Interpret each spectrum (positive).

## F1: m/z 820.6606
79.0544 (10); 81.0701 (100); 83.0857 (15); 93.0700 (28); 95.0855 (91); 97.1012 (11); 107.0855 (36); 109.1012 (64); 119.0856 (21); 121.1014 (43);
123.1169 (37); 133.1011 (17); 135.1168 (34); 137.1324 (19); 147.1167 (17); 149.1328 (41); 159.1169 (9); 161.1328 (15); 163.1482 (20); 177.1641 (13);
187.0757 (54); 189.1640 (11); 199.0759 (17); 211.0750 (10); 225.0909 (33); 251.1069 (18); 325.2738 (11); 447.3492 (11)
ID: Fragments with one fitting formula: 163.1482 C12H19+, 161.1328 C12H17+, 159.1169 C12H15+, 149.1328 C11H17+, 147.1167 C11H15+, 137.1324 C10H17+, 135.1168 C10H15+, 133.1011 C10H13+, 123.1169 C9H15+, 121.1014 C9H13+, 119.0856 C9H11+, 109.1012 C8H13+, 107.0855 C8H11+, 97.1012 C7H13+, 95.0855 C7H11+, 93.0700 C7H9+, 83.0857 C6H11+, 81.0701 C6H9+, 79.0544 C6H7+. RT 367 s.

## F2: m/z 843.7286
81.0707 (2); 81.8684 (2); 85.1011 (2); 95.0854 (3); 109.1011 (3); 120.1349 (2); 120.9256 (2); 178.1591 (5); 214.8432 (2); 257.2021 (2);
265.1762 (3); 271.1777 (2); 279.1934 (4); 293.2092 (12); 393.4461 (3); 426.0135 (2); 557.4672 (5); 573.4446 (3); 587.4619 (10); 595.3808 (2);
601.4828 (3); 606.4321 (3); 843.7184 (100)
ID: Fragments with one fitting formula: 109.1011 C8H13+, 95.0854 C7H11+, 85.1011 C6H13+, 81.0707 C6H9+. RT 410 s.

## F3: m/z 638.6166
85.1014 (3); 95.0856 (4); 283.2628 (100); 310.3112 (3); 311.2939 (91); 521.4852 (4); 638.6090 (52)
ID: Composition C40H80NO4+; not identified further. RT 363 s.
Peak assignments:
  283.2628 C18H35O2+
  311.2939 C20H39O2+
  638.6090 C40H80NO4+ (precursor)
Structure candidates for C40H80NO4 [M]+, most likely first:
  CCCCCCCCCCCCCCCCCC(=O)OCC[N+](C)(C)CCOC(=O)CCCCCCCCCCCCCCC (0.30)
  none of these (0.70)

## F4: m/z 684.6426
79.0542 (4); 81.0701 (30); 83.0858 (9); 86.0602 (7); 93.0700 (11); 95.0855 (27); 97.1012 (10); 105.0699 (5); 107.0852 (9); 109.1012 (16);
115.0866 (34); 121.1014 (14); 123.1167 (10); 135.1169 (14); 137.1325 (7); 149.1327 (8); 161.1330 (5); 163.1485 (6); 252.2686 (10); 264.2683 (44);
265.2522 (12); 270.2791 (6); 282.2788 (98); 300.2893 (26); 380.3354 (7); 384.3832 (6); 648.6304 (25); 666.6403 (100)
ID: Fragments with one fitting formula: 163.1485 C12H19+, 149.1327 C11H17+, 137.1325 C10H17+, 135.1169 C10H15+, 123.1167 C9H15+, 121.1014 C9H13+, 115.0866 C5H11N2O+, 109.1012 C8H13+, 97.1012 C7H13+, 95.0855 C7H11+, 93.0700 C7H9+, 86.0602 C4H8NO+, 83.0858 C6H11+, 81.0701 C6H9+. RT 376 s.

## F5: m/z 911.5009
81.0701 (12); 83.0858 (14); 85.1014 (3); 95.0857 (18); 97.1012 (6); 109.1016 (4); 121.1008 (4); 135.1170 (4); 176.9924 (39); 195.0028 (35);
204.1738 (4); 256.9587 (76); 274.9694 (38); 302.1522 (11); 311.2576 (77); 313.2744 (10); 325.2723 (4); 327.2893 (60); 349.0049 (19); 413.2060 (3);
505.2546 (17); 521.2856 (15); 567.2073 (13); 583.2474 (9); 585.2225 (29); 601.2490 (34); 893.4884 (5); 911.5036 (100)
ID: Fragments with one fitting formula: 135.1170 C10H15+, 109.1016 C8H13+, 97.1012 C7H13+, 95.0857 C7H11+, 83.0858 C6H11+, 81.0701 C6H9+. RT 315 s.

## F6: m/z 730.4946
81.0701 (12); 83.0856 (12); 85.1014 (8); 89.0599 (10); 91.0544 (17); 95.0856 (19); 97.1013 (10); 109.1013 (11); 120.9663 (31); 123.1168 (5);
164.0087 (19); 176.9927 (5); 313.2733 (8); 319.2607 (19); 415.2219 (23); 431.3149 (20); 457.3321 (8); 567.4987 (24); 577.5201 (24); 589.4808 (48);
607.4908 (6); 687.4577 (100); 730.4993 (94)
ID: Likely formula C37H74NO9P ([M+Na]+, ion C37H74NNaO9P+). RT 338 s.
Peak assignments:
  81.0701 C6H9+
  83.0856 C6H11+
  85.1014 C6H13+
  91.0544 C7H7+
  95.0856 C7H11+
  97.1013 C7H13+
  109.1013 C8H13+
  123.1168 C9H15+
  164.0087 C2H8NNaO4P+
  176.9927 C3H7NaO5P+
  313.2733 C19H37O3+
  319.2607 C19H36NaO2+
  415.2219 C19H37NaO6P+
  589.4808 C35H66NaO5+
  607.4908 C35H68NaO6+
  687.4577 C35H69NaO9P+ loss of C2H5N
  730.4993 C37H74NNaO9P+ (precursor)

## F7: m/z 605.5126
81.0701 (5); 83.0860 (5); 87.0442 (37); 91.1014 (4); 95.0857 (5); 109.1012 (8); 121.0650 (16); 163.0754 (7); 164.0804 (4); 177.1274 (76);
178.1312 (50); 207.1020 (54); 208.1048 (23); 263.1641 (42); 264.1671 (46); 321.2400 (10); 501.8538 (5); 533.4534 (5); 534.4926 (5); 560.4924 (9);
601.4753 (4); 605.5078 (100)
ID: Tentative composition C36H70NaO5+. This ion alone may not settle the call. RT 362 s.

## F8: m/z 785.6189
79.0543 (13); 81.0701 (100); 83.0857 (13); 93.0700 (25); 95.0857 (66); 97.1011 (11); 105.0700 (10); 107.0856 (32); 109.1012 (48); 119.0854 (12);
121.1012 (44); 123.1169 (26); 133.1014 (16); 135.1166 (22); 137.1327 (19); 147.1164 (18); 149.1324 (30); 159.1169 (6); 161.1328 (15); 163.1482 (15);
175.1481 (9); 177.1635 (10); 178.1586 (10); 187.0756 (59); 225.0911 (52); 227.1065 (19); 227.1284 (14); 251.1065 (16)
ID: Tentatively menaquinone-9, CC(C)=CCCC(C)=CCCC(C)=CCCC(C)=CCCC(C)=CCCC(C)=CCCC(C)=CCCC(C)=CCCC(C)=CCC1=C(C)C(=O)c2ccccc2C1=O or a related isomer (C56H80O2, [M+H]+). RT 364 s.
Peak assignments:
  79.0543 C6H7+
  81.0701 C6H9+
  83.0857 C6H11+
  93.0700 C7H9+
  95.0857 C7H11+
  97.1011 C7H13+
  105.0700 C8H9+
  107.0856 C8H11+
  109.1012 C8H13+
  119.0854 C9H11+
  121.1012 C9H13+
  123.1169 C9H15+
  133.1014 C10H13+
  135.1166 C10H15+
  137.1327 C10H17+
  147.1164 C11H15+
  149.1324 C11H17+
  159.1169 C12H15+
  161.1328 C12H17+
  163.1482 C12H19+
  175.1481 C13H19+
  177.1635 C13H21+
  187.0756 C12H11O2+
  225.0911 C15H13O2+
  227.1065 C15H15O2+
  251.1065 C17H15O2+
Structure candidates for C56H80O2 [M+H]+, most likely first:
  menaquinone-9, CC(C)=CCCC(C)=CCCC(C)=CCCC(C)=CCCC(C)=CCCC(C)=CCCC(C)=CCCC(C)=CCCC(C)=CCC1=C(C)C(=O)c2ccccc2C1=O (0.47)
  none of these (0.53)

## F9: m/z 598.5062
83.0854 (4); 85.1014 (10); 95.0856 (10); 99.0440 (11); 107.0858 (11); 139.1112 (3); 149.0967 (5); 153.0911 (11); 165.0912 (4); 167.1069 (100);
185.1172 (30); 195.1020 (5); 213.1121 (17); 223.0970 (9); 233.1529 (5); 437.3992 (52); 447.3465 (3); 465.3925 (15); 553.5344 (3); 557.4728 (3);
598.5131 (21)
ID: Likely formula C35H64O6 ([M+NH4]+, ion C35H68NO6+). RT 371 s.
Peak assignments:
  85.1014 C6H13+
  95.0856 C7H11+
  99.0440 C5H7O2+
  107.0858 C8H11+
  149.0967 C10H13O+
  153.0911 C9H13O2+
  167.1069 C10H15O2+
  185.1172 C10H17O3+
  195.1020 C11H15O3+
  213.1121 C11H17O4+
  223.0970 C12H15O4+
  233.1529 C15H21O2+
  437.3992 C28H53O3+
  465.3925 C29H53O4+

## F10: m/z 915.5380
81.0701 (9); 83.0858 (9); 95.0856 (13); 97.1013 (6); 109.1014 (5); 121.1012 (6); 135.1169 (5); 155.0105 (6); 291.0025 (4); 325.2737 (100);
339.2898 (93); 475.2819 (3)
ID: Tentative composition C44H85O15P2+. RT 320 s.
Peak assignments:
  81.0701 C6H9+
  83.0858 C6H11+
  95.0856 C7H11+
  97.1013 C7H13+
  109.1014 C8H13+
  121.1012 C9H13+
  135.1169 C10H15+
  155.0105 C3H8O5P+
  325.2737 C20H37O3+
  339.2898 C21H39O3+
Structure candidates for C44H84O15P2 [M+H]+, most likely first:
  CCCCCCCC=CCCCCCCCC(=O)OCC(O)COP(=O)(O)OCC(O)COP(=O)(O)OCC(O)COC(=O)CCCCCCCC=CCCCCCCCC (in silico) (0.20)
  none of these (0.80)

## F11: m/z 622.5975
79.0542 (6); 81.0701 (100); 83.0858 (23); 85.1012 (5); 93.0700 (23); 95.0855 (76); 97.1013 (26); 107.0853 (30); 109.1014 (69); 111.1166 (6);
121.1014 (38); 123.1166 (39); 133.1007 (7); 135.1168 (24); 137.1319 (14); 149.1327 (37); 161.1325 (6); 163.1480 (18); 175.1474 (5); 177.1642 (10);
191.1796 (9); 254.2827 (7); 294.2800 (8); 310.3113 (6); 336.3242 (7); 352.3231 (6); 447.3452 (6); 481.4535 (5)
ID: Tentative formulas, best first: C43H76NO+ (score 0.49, explains 97%). Fragments with one fitting formula: 161.1325 C12H17+, 149.1327 C11H17+, 135.1168 C10H15+, 123.1166 C9H15+, 121.1014 C9H13+, 111.1166 C8H15+, 109.1014 C8H13+, 107.0853 C8H11+, 97.1013 C7H13+, 95.0855 C7H11+, 93.0700 C7H9+, 85.1012 C6H13+, 83.0858 C6H11+, 81.0701 C6H9+, 79.0542 C6H7+. RT 415 s.

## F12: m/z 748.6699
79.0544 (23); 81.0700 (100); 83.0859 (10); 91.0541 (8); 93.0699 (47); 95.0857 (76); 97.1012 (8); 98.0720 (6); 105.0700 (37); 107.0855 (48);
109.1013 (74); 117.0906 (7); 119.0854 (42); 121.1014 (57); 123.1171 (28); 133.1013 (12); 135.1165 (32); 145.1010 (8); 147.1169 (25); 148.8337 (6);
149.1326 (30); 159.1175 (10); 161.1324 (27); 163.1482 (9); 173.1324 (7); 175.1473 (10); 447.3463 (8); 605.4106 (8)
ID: Tentative formulas, best first: C43H90NO8+ (score 0.56, explains 100%). If C43H90NO8+: assigned ions: 175.1473 C13H19+, 173.1324 C13H17+, 163.1482 C12H19+, 161.1324 C12H17+, 159.1175 C12H15+, 149.1326 C11H17+, 147.1169 C11H15+, 145.1010 C11H13+, 135.1165 C10H15+, 133.1013 C10H13+, 123.1171 C9H15+, 121.1014 C9H13+, 119.0854 C9H11+, 117.0906 C6H13O2+, 109.1013 C8H13+, 107.0855 C8H11+, 105.0700 C8H9+, 97.1012 C7H13+, 95.0857 C7H11+, 93.0699 C7H9+, 91.0541 C7H7+, 83.0859 C6H11+, 81.0700 C6H9+, 79.0544 C6H7+. RT 391 s.

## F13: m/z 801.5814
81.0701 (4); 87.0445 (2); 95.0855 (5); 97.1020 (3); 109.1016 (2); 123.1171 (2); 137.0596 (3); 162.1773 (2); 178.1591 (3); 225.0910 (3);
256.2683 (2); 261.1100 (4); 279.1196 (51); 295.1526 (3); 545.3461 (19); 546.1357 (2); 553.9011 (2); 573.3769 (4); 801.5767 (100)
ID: Fragments with one fitting formula: 97.1020 C7H13+, 95.0855 C7H11+, 81.0701 C6H9+. RT 413 s.

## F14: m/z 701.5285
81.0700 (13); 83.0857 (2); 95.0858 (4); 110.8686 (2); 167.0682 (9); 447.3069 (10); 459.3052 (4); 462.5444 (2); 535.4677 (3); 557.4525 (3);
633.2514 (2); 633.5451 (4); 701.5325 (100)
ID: Fragments with one fitting formula: 95.0858 C7H11+, 83.0857 C6H11+, 81.0700 C6H9+. RT 399 s.

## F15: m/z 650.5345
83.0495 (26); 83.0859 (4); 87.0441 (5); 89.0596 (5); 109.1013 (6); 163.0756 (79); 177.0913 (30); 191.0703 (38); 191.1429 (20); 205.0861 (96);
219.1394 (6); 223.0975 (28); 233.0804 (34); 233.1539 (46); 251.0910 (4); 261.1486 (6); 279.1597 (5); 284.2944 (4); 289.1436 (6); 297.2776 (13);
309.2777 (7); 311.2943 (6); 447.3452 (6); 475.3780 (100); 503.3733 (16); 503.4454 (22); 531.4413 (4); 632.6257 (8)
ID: Tentative formulas, best first: C39H72NO6+ (score 0.34, explains 93%). Fragments with one fitting formula: 109.1013 C8H13+, 89.0596 C4H9O2+, 87.0441 C4H7O2+. RT 393 s.

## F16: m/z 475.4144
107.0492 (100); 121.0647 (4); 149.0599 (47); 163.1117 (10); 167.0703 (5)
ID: Tentatively octadecyl 3-(3-tert-butyl-4-hydroxyphenyl)propanoate, CCCCCCCCCCCCCCCCCCOC(=O)CCc1ccc(O)c(C(C)(C)C)c1 or a related isomer (C31H54O3, [M+H]+). Likely class: Fatty Acyls. RT 406 s.
Peak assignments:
  107.0492 C7H7O+
  121.0647 C8H9O+
  149.0599 C9H9O2+
  163.1117 C11H15O+
  167.0703 C9H11O3+
Structure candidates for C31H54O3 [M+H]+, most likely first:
  octadecyl 3-(3-tert-butyl-4-hydroxyphenyl)propanoate, CCCCCCCCCCCCCCCCCCOC(=O)CCc1ccc(O)c(C(C)(C)C)c1 (0.41)
  tetradecyl 3-(3,5-ditert-butyl-4-hydroxyphenyl)propanoate, CCCCCCCCCCCCCCOC(=O)CCc1cc(C(C)(C)C)c(O)c(C(C)(C)C)c1 (0.04)
  none of these (0.55)

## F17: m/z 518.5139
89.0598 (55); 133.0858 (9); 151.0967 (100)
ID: Likely formula C31H64O4 ([M+NH4]+, ion C31H68NO4+). RT 399 s.
Peak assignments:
  151.0967 C6H15O4+
Structure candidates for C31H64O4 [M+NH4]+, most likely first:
  2-[2-(2-pentacosoxyethoxy)ethoxy]ethanol, CCCCCCCCCCCCCCCCCCCCCCCCCOCCOCCOCCO (0.39)
  1-[2-[2-(2-dodecoxyethoxy)ethoxy]ethoxy]tridecane, CCCCCCCCCCCCCOCCOCCOCCOCCCCCCCCCCCC (0.19)
  none of these (0.42)

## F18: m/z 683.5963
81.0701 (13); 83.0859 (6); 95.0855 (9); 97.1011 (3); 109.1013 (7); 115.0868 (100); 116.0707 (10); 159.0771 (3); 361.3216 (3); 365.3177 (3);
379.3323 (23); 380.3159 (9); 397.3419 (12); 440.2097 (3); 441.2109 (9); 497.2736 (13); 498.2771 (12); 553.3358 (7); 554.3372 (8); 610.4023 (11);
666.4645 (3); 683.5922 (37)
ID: Tentative composition C40H79N2O6+. RT 362 s.
Peak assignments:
  81.0701 C6H9+
  83.0859 C6H11+
  95.0855 C7H11+
  109.1013 C8H13+
  115.0868 C5H11N2O+
  116.0707 C5H10NO2+
  379.3323 C23H43N2O2+
  380.3159 C23H42NO3+
  397.3419 C23H45N2O3+
  683.5922 C40H79N2O6+ (precursor)

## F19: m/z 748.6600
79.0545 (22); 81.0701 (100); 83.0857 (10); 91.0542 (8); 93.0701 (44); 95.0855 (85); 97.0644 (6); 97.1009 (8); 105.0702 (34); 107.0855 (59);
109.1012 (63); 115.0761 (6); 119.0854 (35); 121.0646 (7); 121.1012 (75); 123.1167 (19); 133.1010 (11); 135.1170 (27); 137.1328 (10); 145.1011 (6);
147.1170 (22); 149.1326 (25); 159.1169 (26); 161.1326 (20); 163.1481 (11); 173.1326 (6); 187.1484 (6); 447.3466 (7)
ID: Tentative composition C50H86NO3+. RT 395 s.
Peak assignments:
  79.0545 C6H7+
  81.0701 C6H9+
  83.0857 C6H11+
  91.0542 C7H7+
  93.0701 C7H9+
  95.0855 C7H11+
  97.0644 C6H9O+
  97.1009 C7H13+
  105.0702 C8H9+
  107.0855 C8H11+
  109.1012 C8H13+
  115.0761 C6H11O2+
  119.0854 C9H11+
  121.0646 C8H9O+
  121.1012 C9H13+
  123.1167 C9H15+
  133.1010 C10H13+
  135.1170 C10H15+
  137.1328 C10H17+
  145.1011 C11H13+
  147.1170 C11H15+
  149.1326 C11H17+
  159.1169 C12H15+
  161.1326 C12H17+
  163.1481 C12H19+
  173.1326 C13H17+
  187.1484 C14H19+

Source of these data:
Instrument: Q-Exactive
Study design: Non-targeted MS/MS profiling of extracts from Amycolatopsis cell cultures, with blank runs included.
Run type: blank
Method: Q-Exactive LC-MS/MS
Project: Amycolatopsis Extracts
